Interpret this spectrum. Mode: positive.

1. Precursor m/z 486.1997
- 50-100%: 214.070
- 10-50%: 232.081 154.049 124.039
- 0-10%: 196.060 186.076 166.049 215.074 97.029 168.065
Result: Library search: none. No confident formula. By mass alone: 168.065 C8H10NO3+, 154.049 C7H8NO3+, 124.039 C6H6NO2+, 97.029 C5H5O2+. Eluted at 4.8 min.

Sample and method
Species: Aspergillus wentii
Acquired on: Q Exactive
Project: FAC-MS A terreus
Accession: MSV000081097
